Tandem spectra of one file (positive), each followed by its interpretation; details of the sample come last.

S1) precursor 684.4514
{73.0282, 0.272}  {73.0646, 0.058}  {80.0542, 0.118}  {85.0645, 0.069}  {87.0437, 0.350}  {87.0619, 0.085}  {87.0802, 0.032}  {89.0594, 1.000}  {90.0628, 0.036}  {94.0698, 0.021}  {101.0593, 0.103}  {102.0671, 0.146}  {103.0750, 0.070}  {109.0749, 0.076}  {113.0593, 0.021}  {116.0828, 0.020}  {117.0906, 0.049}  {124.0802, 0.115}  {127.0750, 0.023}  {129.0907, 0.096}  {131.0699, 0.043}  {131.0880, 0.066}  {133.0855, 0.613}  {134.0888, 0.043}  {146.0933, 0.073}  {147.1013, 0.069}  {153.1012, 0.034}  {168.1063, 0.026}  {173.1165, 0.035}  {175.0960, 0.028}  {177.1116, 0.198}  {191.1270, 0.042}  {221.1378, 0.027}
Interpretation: By mass alone: 147.1013 C7H15O3+, 129.0907 C7H13O2+, 103.0750 C5H11O2+, 101.0593 C5H9O2+, 89.0594 C4H9O2+, 87.0437 C4H7O2+, 85.0645 C5H9O+, 73.0646 C4H9O+, 73.0282 C3H5O2+. Possible markers: 89.0594 (polyethylene glycol unit). Candidate ion formulas, none certain: C33H66NO13+ (score 0.09, explains 80%). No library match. Retention time: 241 s.

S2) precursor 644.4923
{69.0697, 0.044}(C5H9+)  {73.0282, 0.277}(C3H5O2+)  {73.0645, 0.065}(C4H9O+)  {74.0962, 0.049}  {80.0541, 0.085}  {81.0696, 0.045}(C6H9+)  {85.0645, 0.114}(C5H9O+)  {87.0437, 0.315}(C4H7O2+)  {87.0619, 0.083}  {87.0802, 0.028}  {89.0594, 1.000}(C4H9O2+)  {90.0627, 0.032}  {99.0800, 0.165}(C6H11O+)  {99.0913, 0.030}  {100.0834, 0.038}  {101.0593, 0.091}(C5H9O2+)  {102.0671, 0.121}  {103.0749, 0.070}(C5H11O2+)  {109.0749, 0.074}  {115.0749, 0.045}(C6H11O2+)  {117.0906, 0.138}(C6H13O2+)  {124.0802, 0.078}  {129.0906, 0.084}(C7H13O2+)  {131.0698, 0.041}(C6H11O3+)  {131.0880, 0.055}  {133.0855, 0.590}  {134.0888, 0.028}  {143.1062, 0.045}(C8H15O2+)  {146.0933, 0.051}  {147.1011, 0.078}(C7H15O3+)  {153.1010, 0.049}  {155.1061, 0.030}  {157.1218, 0.069}(C9H17O2+)  {173.1167, 0.039}  {177.1116, 0.151}(C8H17O4+)  {191.1272, 0.039}
Interpretation: Tentative composition C32H70NO11+. Retention time: 239 s.

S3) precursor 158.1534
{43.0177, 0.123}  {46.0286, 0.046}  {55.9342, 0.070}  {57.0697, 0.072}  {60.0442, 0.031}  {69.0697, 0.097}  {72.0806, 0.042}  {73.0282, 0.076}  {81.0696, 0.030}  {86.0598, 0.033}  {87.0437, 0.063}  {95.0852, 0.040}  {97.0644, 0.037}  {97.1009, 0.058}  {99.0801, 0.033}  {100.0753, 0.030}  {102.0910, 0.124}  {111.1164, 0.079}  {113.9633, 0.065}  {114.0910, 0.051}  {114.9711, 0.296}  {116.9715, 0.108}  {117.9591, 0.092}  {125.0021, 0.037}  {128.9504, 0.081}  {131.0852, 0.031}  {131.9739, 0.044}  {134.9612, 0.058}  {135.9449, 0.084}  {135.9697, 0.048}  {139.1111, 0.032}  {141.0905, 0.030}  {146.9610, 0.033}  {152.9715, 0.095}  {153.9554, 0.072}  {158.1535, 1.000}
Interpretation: Tentative composition C9H20NO+. Retention time: 242 s.

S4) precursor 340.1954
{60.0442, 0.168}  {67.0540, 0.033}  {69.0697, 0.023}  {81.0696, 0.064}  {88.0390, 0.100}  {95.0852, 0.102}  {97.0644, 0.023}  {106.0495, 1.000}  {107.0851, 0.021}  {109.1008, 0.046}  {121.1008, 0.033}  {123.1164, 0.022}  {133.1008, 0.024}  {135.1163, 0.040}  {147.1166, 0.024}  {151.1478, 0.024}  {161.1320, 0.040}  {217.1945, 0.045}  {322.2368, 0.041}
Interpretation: Candidate ion formulas, none certain: C14H30NO8+ (score 0.74, explains 89%). Assuming C14H30NO8+: peaks explained: 135.1163 C10H15+, 109.1008 C8H13+, 95.0852 C7H11+, 81.0696 C6H9+. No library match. Retention time: 238 s.

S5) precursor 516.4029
{59.0490, 0.339}(C3H7O+)  {69.0697, 0.169}(C5H9+)  {71.0490, 0.064}(C4H7O+)  {73.0282, 0.285}(C3H5O2+)  {73.0647, 0.064}(C4H9O+)  {74.0962, 0.127}  {80.0543, 0.074}  {81.0696, 0.196}(C6H9+)  {85.0646, 0.082}(C5H9O+)  {87.0437, 0.270}(C4H7O2+)  {87.0620, 0.088}  {89.0594, 1.000}  {93.0695, 0.109}(C7H9+)  {95.0852, 0.137}(C7H11+)  {101.0593, 0.103}(C5H9O2+)  {102.0672, 0.067}  {103.0750, 0.094}(C5H11O2+)  {105.0696, 0.081}(C8H9+)  {107.0853, 0.146}(C8H11+)  {109.1008, 0.185}(C8H13+)  {117.0907, 0.064}(C6H13O2+)  {119.0851, 0.116}(C9H11+)  {121.1008, 0.117}(C9H13+)  {123.1165, 0.101}(C9H15+)  {125.0958, 0.104}(C8H13O+)  {129.0906, 0.099}(C7H13O2+)  {133.0856, 0.465}  {133.1005, 0.086}  {135.1165, 0.112}(C10H15+)  {143.1062, 0.101}(C8H15O2+)  {145.1009, 0.073}(C11H13+)  {147.1163, 0.094}(C11H15+)  {159.1164, 0.083}(C12H15+)  {177.1117, 0.090}  {201.1633, 0.059}(C15H21+)  {299.0608, 0.135}
Interpretation: Tentative composition C32H54NO4+. Retention time: 235 s.

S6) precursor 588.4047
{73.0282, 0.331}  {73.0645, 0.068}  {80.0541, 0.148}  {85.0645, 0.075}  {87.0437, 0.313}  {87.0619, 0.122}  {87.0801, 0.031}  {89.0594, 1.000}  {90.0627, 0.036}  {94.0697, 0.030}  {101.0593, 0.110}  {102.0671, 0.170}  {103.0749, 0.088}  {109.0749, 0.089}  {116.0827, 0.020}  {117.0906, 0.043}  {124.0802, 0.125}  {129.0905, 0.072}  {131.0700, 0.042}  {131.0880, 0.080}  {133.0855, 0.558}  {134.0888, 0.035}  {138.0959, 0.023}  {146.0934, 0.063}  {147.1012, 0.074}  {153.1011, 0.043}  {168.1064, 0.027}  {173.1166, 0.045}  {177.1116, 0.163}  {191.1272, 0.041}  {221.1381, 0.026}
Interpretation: By mass alone: 147.1012 C7H15O3+, 129.0905 C7H13O2+, 103.0749 C5H11O2+, 101.0593 C5H9O2+, 89.0594 C4H9O2+, 87.0437 C4H7O2+, 85.0645 C5H9O+, 73.0645 C4H9O+, 73.0282 C3H5O2+. Possible markers: 89.0594 (polyethylene glycol unit). Formula: undetermined. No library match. Retention time: 241 s.

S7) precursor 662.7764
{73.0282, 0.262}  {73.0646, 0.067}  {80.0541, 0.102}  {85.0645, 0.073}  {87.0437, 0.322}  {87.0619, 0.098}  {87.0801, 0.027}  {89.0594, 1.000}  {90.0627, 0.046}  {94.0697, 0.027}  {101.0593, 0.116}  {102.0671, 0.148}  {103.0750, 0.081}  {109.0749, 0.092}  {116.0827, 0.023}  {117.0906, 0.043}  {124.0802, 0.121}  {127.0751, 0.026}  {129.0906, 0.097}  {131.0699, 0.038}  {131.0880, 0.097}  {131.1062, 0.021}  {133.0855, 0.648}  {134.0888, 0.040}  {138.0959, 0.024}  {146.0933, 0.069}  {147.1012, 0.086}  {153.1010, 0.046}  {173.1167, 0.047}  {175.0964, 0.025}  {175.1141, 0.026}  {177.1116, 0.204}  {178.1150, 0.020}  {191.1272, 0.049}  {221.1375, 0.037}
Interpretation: By mass alone: 147.1012 C7H15O3+, 129.0906 C7H13O2+, 103.0750 C5H11O2+, 101.0593 C5H9O2+, 89.0594 C4H9O2+, 87.0437 C4H7O2+, 85.0645 C5H9O+, 73.0646 C4H9O+, 73.0282 C3H5O2+. Possible markers: 89.0594 (polyethylene glycol unit). Formula: undetermined. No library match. Retention time: 243 s.

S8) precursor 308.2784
{57.0332, 0.045}(C3H5O+)  {57.0697, 0.230}(C4H9+)  {59.0490, 0.450}(C3H7O+)  {71.0853, 0.280}(C5H11+)  {73.0282, 0.084}(C3H5O2+)  {73.0645, 0.021}  {85.1008, 0.286}(C6H13+)  {87.0437, 0.063}(C4H7O2+)  {89.0594, 1.000}  {90.0627, 0.020}  {99.0801, 0.021}  {99.1165, 0.039}  {101.0593, 0.089}(C5H9O2+)  {107.0698, 0.072}(C4H11O3+)  {117.0906, 0.068}(C6H13O2+)  {133.0855, 0.271}  {141.1635, 0.029}  {151.0960, 0.573}(C6H15O4+)  {226.8929, 0.026}  {228.2031, 0.021}  {291.2518, 0.089}(C16H35O4+ loss of NH3)
Interpretation: [M+NH4]+ of C16H34O4; a weak lead is 2-[2-(2-decoxyethoxy)ethoxy]ethanol, CCCCCCCCCCOCCOCCOCCO or something close to it. Likely class: Organooxygen compounds. Retention time: 244 s.
Chance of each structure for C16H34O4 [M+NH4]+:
2-[2-(2-decoxyethoxy)ethoxy]ethanol, CCCCCCCCCCOCCOCCOCCO, p=0.14
something else, p=0.86

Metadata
Organism: Archangium primigenium
Acquired on: Orbitrap Fusion
Method: Orbitrap Fusion
Study: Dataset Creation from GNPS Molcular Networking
Tags: Archangium
MassIVE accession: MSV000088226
